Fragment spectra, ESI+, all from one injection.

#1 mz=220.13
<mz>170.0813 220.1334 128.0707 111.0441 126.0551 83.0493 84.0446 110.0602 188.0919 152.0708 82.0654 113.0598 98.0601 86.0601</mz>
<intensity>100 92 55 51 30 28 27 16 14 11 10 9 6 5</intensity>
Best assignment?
By mass alone: 128.0707 C6H10NO2+, 126.0551 C6H8NO2+, 113.0598 C6H9O2+, 111.0441 C6H7O2+, 110.0602 C6H8NO+, 84.0446 C4H6NO+, 83.0493 C5H7O+, 82.0654 C5H8N+. Retention time: 107 s.

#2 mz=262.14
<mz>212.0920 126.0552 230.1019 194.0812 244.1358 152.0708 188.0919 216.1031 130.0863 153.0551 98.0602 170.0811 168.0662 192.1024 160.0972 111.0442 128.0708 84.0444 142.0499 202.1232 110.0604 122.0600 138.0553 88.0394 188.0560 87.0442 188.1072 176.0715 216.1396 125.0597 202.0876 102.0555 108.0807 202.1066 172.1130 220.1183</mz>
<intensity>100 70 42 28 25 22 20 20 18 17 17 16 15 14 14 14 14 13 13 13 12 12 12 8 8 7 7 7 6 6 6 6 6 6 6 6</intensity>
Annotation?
By mass alone: 160.0972 C7H14NO3+, 153.0551 C8H9O3+, 152.0708 C8H10NO2+, 130.0863 C6H12NO2+, 128.0708 C6H10NO2+, 126.0552 C6H8NO2+, 111.0442 C6H7O2+, 98.0602 C5H8NO+. Retention time: 107 s.

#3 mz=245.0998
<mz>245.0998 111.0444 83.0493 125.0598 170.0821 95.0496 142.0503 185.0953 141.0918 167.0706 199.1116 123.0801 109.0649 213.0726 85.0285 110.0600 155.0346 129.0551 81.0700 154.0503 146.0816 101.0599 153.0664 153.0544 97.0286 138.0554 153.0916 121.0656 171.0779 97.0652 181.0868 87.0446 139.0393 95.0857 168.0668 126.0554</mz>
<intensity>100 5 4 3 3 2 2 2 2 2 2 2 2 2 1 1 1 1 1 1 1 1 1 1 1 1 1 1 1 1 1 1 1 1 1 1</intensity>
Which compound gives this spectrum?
By mass alone: 153.0664 C7H9N2O2+, 138.0554 C7H8NO2+, 110.0600 C6H8NO+, 109.0649 C7H9O+, 101.0599 C5H9O2+, 95.0496 C6H7O+, 83.0493 C5H7O+, 81.0700 C6H9+. Retention time: 108 s.

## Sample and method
Source given for the study: environmental samples
Acquired on: Q Exactive
Run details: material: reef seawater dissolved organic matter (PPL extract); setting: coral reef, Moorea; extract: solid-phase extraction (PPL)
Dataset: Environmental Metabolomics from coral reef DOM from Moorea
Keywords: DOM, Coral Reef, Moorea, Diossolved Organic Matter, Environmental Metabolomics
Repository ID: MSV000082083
